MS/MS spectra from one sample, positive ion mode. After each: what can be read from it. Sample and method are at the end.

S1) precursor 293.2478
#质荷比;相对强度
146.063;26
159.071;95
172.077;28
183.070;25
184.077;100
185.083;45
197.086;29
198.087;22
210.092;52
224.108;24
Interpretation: Unknown. Observed at 6.7 min.

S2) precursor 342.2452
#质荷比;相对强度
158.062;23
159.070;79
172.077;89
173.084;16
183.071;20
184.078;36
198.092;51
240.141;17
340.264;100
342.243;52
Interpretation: Best ion formula, uncertain: C22H32NO2+. Observed at 7.6 min.

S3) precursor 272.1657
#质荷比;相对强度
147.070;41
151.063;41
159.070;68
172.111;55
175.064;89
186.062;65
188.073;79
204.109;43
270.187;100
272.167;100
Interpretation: Best ion formula, uncertain: C17H22NO2+. A better scan would help confirm this. Some main peaks are unassigned, so the spectrum may be mixed. Observed at 7.9 min.

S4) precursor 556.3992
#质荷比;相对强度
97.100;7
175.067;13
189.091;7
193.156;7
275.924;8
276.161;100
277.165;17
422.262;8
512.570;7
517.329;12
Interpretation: Small ions: 97.100 C7H13+. Observed at 8.8 min.

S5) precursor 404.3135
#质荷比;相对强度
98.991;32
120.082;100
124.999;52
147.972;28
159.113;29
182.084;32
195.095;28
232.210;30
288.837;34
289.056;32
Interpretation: Best ion formula, uncertain: C25H42NO3+. A better scan would help confirm this. Some main peaks are unassigned, so the spectrum may be mixed. Observed at 8.8 min.

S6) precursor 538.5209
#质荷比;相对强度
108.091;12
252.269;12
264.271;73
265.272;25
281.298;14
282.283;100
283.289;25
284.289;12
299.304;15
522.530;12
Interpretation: Composition C34H68NO3+; not identified further. Some main peaks are unassigned, so the spectrum may be mixed. Observed at 10.2 min.

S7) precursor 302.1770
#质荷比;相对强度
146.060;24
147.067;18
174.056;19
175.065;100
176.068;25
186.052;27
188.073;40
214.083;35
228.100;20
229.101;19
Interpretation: Best ion formula, uncertain: C18H24NO3+. Some main peaks are unassigned, so the spectrum may be mixed. Observed at 11.3 min.

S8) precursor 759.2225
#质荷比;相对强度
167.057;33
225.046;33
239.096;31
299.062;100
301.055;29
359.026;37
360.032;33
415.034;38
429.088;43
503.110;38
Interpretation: Reads as siloxane background ion. Observed at 12.0 min.

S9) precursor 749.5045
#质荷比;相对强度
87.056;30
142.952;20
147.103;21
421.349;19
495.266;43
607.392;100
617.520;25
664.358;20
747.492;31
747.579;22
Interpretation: Small ions: 87.056 C3H7N2O+. Observed at 13.0 min.

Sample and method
Source given for the study: Homo sapiens
Mass spectrometer: maXis
Preparation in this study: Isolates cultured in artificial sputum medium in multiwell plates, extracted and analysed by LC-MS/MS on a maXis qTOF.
Material: culture
Medium: artificial sputum medium
Project: CF Strains ASM Media
